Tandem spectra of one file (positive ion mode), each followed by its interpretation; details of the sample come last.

{"spectrum": "S1", "prec_mz": 814.5522, "z": "1+", "mz": [104.1070, 459.2484, 518.3228, 146.9821, 86.0965, 184.0738, 519.3275, 460.2520, 544.3376, 313.2782, 485.2735, 105.1116, 459.1894], "intensity": [100, 33, 32, 16, 15, 13, 8, 8, 7, 6, 5, 5, 2], "ann": ["C5H14NO+", "", "", "", "C5H12N+", "", "", "", "", "", "", "", ""]}
ID: Best ion formula, uncertain: C38H81NNaO15+. Another ion of the same compound would help confirm this. Eluted at 5.3 min.

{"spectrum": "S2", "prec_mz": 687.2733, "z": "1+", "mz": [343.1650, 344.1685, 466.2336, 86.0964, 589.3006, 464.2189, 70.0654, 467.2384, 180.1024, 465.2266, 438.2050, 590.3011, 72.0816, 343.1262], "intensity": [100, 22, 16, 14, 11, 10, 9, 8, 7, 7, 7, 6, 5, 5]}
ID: Fragments with one fitting formula: 86.0964 C5H12N+, 72.0816 C4H10N+, 70.0654 C4H8N+. Eluted at 2.8 min.

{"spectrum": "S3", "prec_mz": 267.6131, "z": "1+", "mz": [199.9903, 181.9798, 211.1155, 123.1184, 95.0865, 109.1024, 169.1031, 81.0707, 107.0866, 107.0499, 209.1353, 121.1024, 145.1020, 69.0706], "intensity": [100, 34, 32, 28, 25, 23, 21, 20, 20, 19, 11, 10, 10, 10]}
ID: No annotation. Eluted at 3.3 min.

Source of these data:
Species: Mus musculus
Instrument: Q-Exactive
Preparation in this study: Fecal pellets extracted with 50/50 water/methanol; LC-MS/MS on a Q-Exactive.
Genotype: LDLR knockout
Cage: 4
Treatment: room air control
Latitude and longitude as deposited: 32.84 N, 117.26 W
Medium: high-fat diet
Setting: On counter
Material: feces
Time: collection 16
Dose: 8 weeks
Extract: 50/50 water/methanol
Dataset: Mouse Fecal Metabolites
Accession: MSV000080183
